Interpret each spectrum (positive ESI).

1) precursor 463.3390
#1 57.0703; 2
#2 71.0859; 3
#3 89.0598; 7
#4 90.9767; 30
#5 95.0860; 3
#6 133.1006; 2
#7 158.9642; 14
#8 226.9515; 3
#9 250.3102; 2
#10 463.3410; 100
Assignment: By mass alone: 95.0860 C7H11+, 89.0598 C4H9O2+, 71.0859 C5H11+, 57.0703 C4H9+. Commonly read as 89.0598 (polyethylene glycol unit), though other structures fit. No formula scored well. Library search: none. It comes off at 5.4 min.

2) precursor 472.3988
#1 81.0700; 11 "C6H9+"
#2 95.0491; 100 "C6H7O+"
#3 95.0855; 10 "C7H11+"
#4 109.0647; 8 "C7H9O+"
#5 109.1012; 9 "C8H13+"
#6 111.0804; 32 "C7H11O+"
#7 113.0596; 8 "C6H9O2+"
#8 135.0804; 23
#9 153.0908; 35 "C9H13O2+"
#10 172.1154; 12
Assignment: Ion formula probably C27H54NO5+. Another ion of the same compound would help confirm this. It comes off at 5.6 min.

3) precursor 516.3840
#1 57.0704; 47 "C4H9+"
#2 71.0494; 38 "C4H7O+"
#3 71.0859; 44 "C5H11+"
#4 81.0699; 46 "C6H9+"
#5 95.0857; 58 "C7H11+"
#6 97.1011; 37 "C7H13+"
#7 99.0441; 100 "C5H7O2+"
#8 109.1012; 36 "C8H13+"
#9 123.0806; 28
#10 183.1015; 28 "C10H15O3+"
Assignment: Ion formula probably C28H54NO7+. It comes off at 5.3 min.

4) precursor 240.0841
#1 59.0497; 7 "C3H7O+"
#2 86.0600; 7 "C4H8NO+"
#3 87.0441; 65 "C4H7O2+"
#4 89.0598; 10 "C4H9O2+"
#5 105.0334; 11 "C7H5O+"
#6 158.0811; 27 "C7H12NO3+ (C2H3NaO2 lost)"
#7 163.0756; 9
#8 172.0969; 100 "C8H14NO3+ (CHNaO2 lost)"
#9 173.1005; 9
#10 240.0845; 11 "precursor"
Assignment: Ion C9H15NNaO5+, likely [M+Na]+ of C9H15NO5; structure open. Another ion of the same compound would help confirm this. It comes off at 5.5 min.

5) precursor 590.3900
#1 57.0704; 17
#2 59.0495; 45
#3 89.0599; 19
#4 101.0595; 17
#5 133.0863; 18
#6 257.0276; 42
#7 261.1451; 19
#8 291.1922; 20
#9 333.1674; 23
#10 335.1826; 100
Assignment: By mass alone: 89.0599 C4H9O2+, 59.0495 C3H7O+, 57.0704 C4H9+. Commonly read as 89.0599 (polyethylene glycol unit), though other structures fit. No formula scored well. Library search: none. It comes off at 5.4 min.

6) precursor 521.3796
#1 57.0703; 13 "C4H9+"
#2 59.0495; 18 "C3H7O+"
#3 71.0858; 4 "C5H11+"
#4 73.0286; 7 "C3H5O2+"
#5 89.0598; 7
#6 133.0861; 4
#7 209.1152; 16 "C10H18NaO3+"
#8 265.1406; 5 "C13H22NaO4+"
#9 311.2948; 17 "C20H39O2+"
#10 521.3815; 100 "precursor"
Assignment: Ion formula probably C29H54NaO6+. It comes off at 5.5 min.

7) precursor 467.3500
#1 57.0706; 34 "C4H9+"
#2 71.0862; 35 "C5H11+"
#3 81.0703; 31 "C6H9+"
#4 85.1016; 11 "C6H13+"
#5 89.0598; 63
#6 95.0858; 30 "C7H11+"
#7 109.1012; 11 "C8H13+"
#8 133.0859; 26
#9 180.9902; 12
#10 467.3488; 100 "precursor"
Assignment: Ion C29H48NaO3+, likely [M+Na]+ of C29H48O3; structure open. Another ion of the same compound would help confirm this. It comes off at 5.4 min.

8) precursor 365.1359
#1 57.0702; 6 "C4H9+"
#2 71.0857; 3 "C5H11+"
#3 73.0288; 10 "C3H5O2+"
#4 81.0700; 5 "C6H9+"
#5 85.1012; 3 "C6H13+"
#6 89.0596; 8
#7 95.0855; 3 "C7H11+"
#8 123.1167; 2 "C9H15+"
#9 151.0962; 6 "C6H15O4+"
#10 365.1359; 100 "precursor"
Assignment: [M+Na]+ of C20H22O5; best candidate, uncertain: Di(propylene glycol) dibenzoate, CC(COCC(C)OC(=O)c1ccccc1)OC(=O)c1ccccc1. Class: Benzene and substituted derivatives. Another ion of the same compound would help confirm this. It comes off at 5.5 min.

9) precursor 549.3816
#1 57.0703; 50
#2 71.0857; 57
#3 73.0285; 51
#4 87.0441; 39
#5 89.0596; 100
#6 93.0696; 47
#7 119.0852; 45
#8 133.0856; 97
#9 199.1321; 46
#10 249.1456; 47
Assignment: By mass alone: 89.0596 C4H9O2+, 87.0441 C4H7O2+, 73.0285 C3H5O2+, 71.0857 C5H11+, 57.0703 C4H9+. Commonly read as 89.0596 (polyethylene glycol unit), though other structures fit. No formula scored well. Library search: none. It comes off at 5.5 min.

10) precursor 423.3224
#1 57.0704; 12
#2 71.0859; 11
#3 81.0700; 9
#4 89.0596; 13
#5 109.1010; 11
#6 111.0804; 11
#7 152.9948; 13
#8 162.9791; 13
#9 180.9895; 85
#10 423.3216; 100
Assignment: By mass alone: 109.1010 C8H13+, 89.0596 C4H9O2+, 81.0700 C6H9+, 71.0859 C5H11+, 57.0704 C4H9+. Commonly read as 89.0596 (polyethylene glycol unit), though other structures fit. No formula scored well. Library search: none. It comes off at 5.5 min.

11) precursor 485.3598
#1 57.0704; 12 "C4H9+"
#2 71.0858; 20 "C5H11+"
#3 81.0701; 31 "C6H9+"
#4 89.0598; 12
#5 95.0856; 32 "C7H11+"
#6 109.1014; 22 "C8H13+"
#7 151.0753; 29 "C9H11O2+"
#8 175.0751; 20 "C11H11O2+"
#9 193.0861; 29 "C11H13O3+"
#10 485.3624; 100 "precursor"
Assignment: Ion formula probably C29H50NaO4+. It comes off at 5.4 min.

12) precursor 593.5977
#1 89.0596; 5
#2 95.0854; 2
#3 309.3257; 34 "C20H41N2+"
#4 310.3088; 100 "C20H40NO+"
#5 311.3132; 20
#6 327.3369; 24 "C20H43N2O+"
#7 328.3403; 6
#8 593.5976; 6 "precursor"
Assignment: Likely CCCCCCCCCCCCCCCCCC(=O)NCCNC(=O)CCCCCCCCCCCCCCCCC or a close isomer (C38H76N2O2, [M+H]+). Class: Fatty Acyls. It comes off at 5.7 min.
Structure candidates for C38H76N2O2 [M+H]+, most likely first: CCCCCCCCCCCCCCCCCC(=O)NCCNC(=O)CCCCCCCCCCCCCCCCC 0.75; other 0.25

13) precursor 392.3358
#1 57.0703; 41 "C4H9+"
#2 71.0858; 28 "C5H11+"
#3 73.0287; 100 "C3H5O2+"
#4 85.1013; 14 "C6H13+"
#5 89.0597; 52
#6 116.0529; 29
#7 133.0859; 14
#8 149.0233; 22
#9 151.0965; 40 "C6H15O4+"
#10 172.1156; 41
Assignment: Ion C21H46NO5+, likely [M+NH4]+ of C21H42O5; structure open. It comes off at 5.3 min.
Structure candidates for C21H42O5 [M+NH4]+, most likely first: CCCCCCCCCCCCCCOCCOCCOCCOC=O (in silico) 0.17; other 0.83

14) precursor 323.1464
#1 57.0704; 11 "C4H9+"
#2 83.0856; 5 "C6H11+"
#3 87.0440; 12 "C4H7O2+"
#4 109.1010; 6 "C8H13+"
#5 136.9997; 5
#6 184.8893; 6
#7 185.8892; 5
#8 251.1255; 5 "C12H20NaO4+ (C3H4O2 lost)"
#9 305.2469; 5
#10 323.1466; 100 "precursor"
Assignment: Ion formula probably C15H24NaO6+. This scan alone may not settle the call. It comes off at 5.4 min.

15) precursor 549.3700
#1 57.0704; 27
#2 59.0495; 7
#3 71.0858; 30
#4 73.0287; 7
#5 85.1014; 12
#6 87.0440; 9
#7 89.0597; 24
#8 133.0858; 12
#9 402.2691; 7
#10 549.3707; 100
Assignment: By mass alone: 89.0597 C4H9O2+, 87.0440 C4H7O2+, 85.1014 C6H13+, 73.0287 C3H5O2+, 71.0858 C5H11+, 59.0495 C3H7O+, 57.0704 C4H9+. Commonly read as 89.0597 (polyethylene glycol unit), though other structures fit. No formula scored well. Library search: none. It comes off at 5.5 min.

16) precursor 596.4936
#1 81.0702; 10 "C6H9+"
#2 93.0699; 37 "C7H9+"
#3 109.1010; 12 "C8H13+"
#4 137.0961; 100 "C9H13O+"
#5 145.1011; 10 "C11H13+"
#6 151.1121; 9 "C10H15O+"
#7 155.1066; 44 "C9H15O2+"
#8 167.1075; 10 "C10H15O2+"
#9 183.1028; 8 "C10H15O3+"
#10 311.3131; 27
Assignment: Ion formula probably C35H66NO6+. This scan alone may not settle the call. It comes off at 5.8 min.

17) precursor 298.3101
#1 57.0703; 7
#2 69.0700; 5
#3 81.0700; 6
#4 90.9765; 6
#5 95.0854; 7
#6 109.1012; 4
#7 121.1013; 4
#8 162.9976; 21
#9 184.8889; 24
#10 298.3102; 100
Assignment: Ion formula probably C19H40NO+. It comes off at 5.4 min.

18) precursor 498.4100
#1 81.0700; 40 "C6H9+"
#2 95.0855; 22 "C7H11+"
#3 109.1014; 26 "C8H13+"
#4 119.0855; 74 "C9H11+"
#5 133.1012; 49
#6 137.0961; 39 "C9H13O+"
#7 141.0545; 29 "C7H9O3+"
#8 161.0963; 22 "C11H13O+"
#9 179.1066; 100 "C11H15O2+"
#10 197.1171; 33 "C11H17O3+"
Assignment: Ion formula probably C29H56NO5+. It comes off at 5.7 min.

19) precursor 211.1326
#1 85.0285; 31 "C4H5O2+"
#2 85.0649; 48 "C5H9O+"
#3 99.0440; 81 "C5H7O2+"
#4 105.0334; 40 "C7H5O+"
#5 113.0597; 29 "C6H9O2+ (C6H10O lost)"
#6 133.1013; 52
#7 149.0597; 67 "C9H9O2+ (C3H10O lost)"
#8 150.0663; 40
#9 168.0771; 100
#10 211.1335; 41 "precursor"
Assignment: Ion C12H19O3+, likely [M+H]+ of C12H18O3; structure open. It comes off at 5.6 min.

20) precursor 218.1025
#1 73.0286; 56 "C3H5O2+"
#2 86.0601; 20 "C4H8NO+"
#3 87.0441; 57 "C4H7O2+"
#4 112.0752; 3
#5 158.0812; 100 "C7H12NO3+ (C2H4O2 lost)"
#6 159.0847; 10
#7 172.0970; 15 "C8H14NO3+ (CH2O2 lost)"
Assignment: Ion C9H16NO5+, likely [M+H]+ of C9H15NO5; structure open. It comes off at 5.7 min.
Structure candidates for C9H15NO5 [M+H]+, most likely first: 2-[2-acetyloxyethyl(formyl)amino]ethyl acetate, CC(=O)OCCN(C=O)CCOC(C)=O 0.11; other 0.89

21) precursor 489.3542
#1 233.1148; 100 "C12H18NaO3+"
#2 234.1180; 11
#3 489.3544; 25 "precursor"
Assignment: Ion C28H50NaO5+, likely [M+Na]+ of C28H50O5; structure open. It comes off at 5.6 min.

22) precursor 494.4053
#1 57.0703; 69 "C4H9+"
#2 59.0608; 52
#3 71.0859; 50 "C5H11+"
#4 73.0286; 52 "C3H5O2+"
#5 81.0700; 68 "C6H9+"
#6 85.1010; 25 "C6H13+"
#7 89.0598; 100
#8 95.0856; 27 "C7H11+"
#9 133.0859; 25
#10 239.1490; 26 "C10H23O6+"
Assignment: [M+NH4]+ of C26H52O7; a weak lead is CCCCCCCCCCCCCCCC(=O)OCCOCCOCCOCCOCCO or something close to it. This scan alone may not settle the call. It comes off at 5.5 min.
Structure candidates for C26H52O7 [M+NH4]+, most likely first: CCCCCCCCCCCCCCCC(=O)OCCOCCOCCOCCOCCO 0.36; other 0.64

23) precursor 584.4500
#1 59.0496; 33 "C3H7O+"
#2 81.0701; 33 "C6H9+"
#3 111.0807; 34 "C7H11O+"
#4 149.0960; 63
#5 167.1070; 58 "C10H15O2+"
#6 183.1015; 44 "C10H15O3+"
#7 195.1016; 46 "C11H15O3+"
#8 275.1635; 33 "C17H23O3+"
#9 293.1747; 100 "C17H25O4+"
#10 549.4147; 31 "C33H57O6+ (H2O + NH3 lost)"
Assignment: Ion formula probably C33H62NO7+. It comes off at 5.6 min.

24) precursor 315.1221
#1 105.0336; 17 "C7H5O+ benzoyl"
#2 149.0598; 100 "C9H9O2+ (piece *CCOC(=O)c1ccccc1)"
#3 150.0633; 10
Assignment: Likely Diethylene glycol dibenzoate, O=C(OCCOCCOC(=O)c1ccccc1)c1ccccc1 (C18H18O5, [M+H]+). It comes off at 5.5 min.
Structure candidates for C18H18O5 [M+H]+, most likely first: Diethylene glycol dibenzoate, O=C(OCCOCCOC(=O)c1ccccc1)c1ccccc1 0.84; other 0.16

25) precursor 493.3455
#1 57.0704; 13 "C4H9+"
#2 71.0859; 18 "C5H11+"
#3 81.0701; 13 "C6H9+"
#4 85.1013; 7 "C6H13+"
#5 89.0596; 22
#6 95.0854; 5 "C7H11+"
#7 109.1012; 6 "C8H13+"
#8 133.0857; 13
#9 447.3473; 5 "C26H48NaO4+ (CH2O2 lost)"
#10 493.3494; 100 "precursor"
Assignment: Ion formula probably C27H50NaO6+. It comes off at 5.5 min.

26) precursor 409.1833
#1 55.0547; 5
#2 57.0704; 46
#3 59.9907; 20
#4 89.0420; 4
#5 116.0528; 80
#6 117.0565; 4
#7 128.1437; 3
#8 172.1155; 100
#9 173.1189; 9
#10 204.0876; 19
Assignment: Ion formula probably C16H34KO9+. Another ion of the same compound would help confirm this. Much of the strong signal is not assigned to this ion. It comes off at 5.4 min.

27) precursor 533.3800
#1 57.0704; 7 "C4H9+"
#2 71.0857; 9 "C5H11+"
#3 81.0699; 3 "C6H9+"
#4 89.0597; 10
#5 109.1008; 6 "C8H13+"
#6 133.0861; 4
#7 227.1286; 8 "C12H19O4+"
#8 233.1146; 23 "C12H18NaO3+"
#9 497.3808; 8
#10 533.3815; 100 "precursor"
Assignment: Ion C30H54NaO6+, likely [M+Na]+ of C30H54O6; structure open. This scan alone may not settle the call. It comes off at 5.4 min.

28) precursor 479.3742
#1 57.0703; 14 "C4H9+"
#2 71.0858; 17 "C5H11+"
#3 85.1013; 12 "C6H13+"
#4 89.0596; 37
#5 90.9767; 4
#6 133.0856; 20
#7 223.1306; 100 "C11H20NaO3+"
#8 224.1341; 8
#9 449.3254; 7 "C25H46NaO5+ (C2H6 lost)"
#10 479.3708; 17 "precursor"
Assignment: Ion formula probably C27H52NaO5+. It comes off at 5.4 min.

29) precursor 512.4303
#1 85.0649; 31 "C5H9O+"
#2 99.0441; 100 "C5H7O2+"
#3 101.0597; 42 "C5H9O2+"
#4 113.0597; 35 "C6H9O2+"
#5 129.0547; 16 "C6H9O3+"
#6 133.1012; 42
#7 147.1168; 17 "C11H15+"
#8 175.1118; 53 "C12H15O+"
#9 193.1223; 62 "C12H17O2+"
#10 211.1330; 69 "C12H19O3+"
Assignment: Ion C30H58NO5+, likely [M+NH4]+ of C30H54O5; structure open. It comes off at 5.8 min.

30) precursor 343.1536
#1 80.9480; 3
#2 89.0599; 3
#3 95.0854; 2
#4 105.0335; 72 "C7H5O+"
#5 106.0368; 5
#6 109.1013; 2
#7 163.0754; 100 "C10H11O2+"
#8 164.0787; 11
#9 325.3094; 5
Assignment: [M+H]+ of C20H22O5; best candidate, uncertain: Di(propylene glycol) dibenzoate, CC(COCC(C)OC(=O)c1ccccc1)OC(=O)c1ccccc1. Class: Benzene and substituted derivatives. It comes off at 5.3 min.
Structure candidates for C20H22O5 [M+H]+, most likely first: Di(propylene glycol) dibenzoate, CC(COCC(C)OC(=O)c1ccccc1)OC(=O)c1ccccc1 0.60; 2-(2-benzoyloxypropoxy)propyl benzoate, CC(COC(=O)c1ccccc1)OCC(C)OC(=O)c1ccccc1 0.11; 3-(3-benzoyloxypropoxy)propyl benzoate, O=C(OCCCOCCCOC(=O)c1ccccc1)c1ccccc1 0.10; 2-(1-benzoyloxypropan-2-yloxy)propyl benzoate, CC(COC(=O)c1ccccc1)OC(C)COC(=O)c1ccccc1 0.09; other 0.10

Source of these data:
Species: Homo sapiens
Acquired on: Q Exactive
Extract: ethanol-water (9:1)
Time: day 3
Method: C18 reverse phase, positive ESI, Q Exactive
Material: oral cavity swab
Keywords: SEED, untargeted metabolomics, fecal
MassIVE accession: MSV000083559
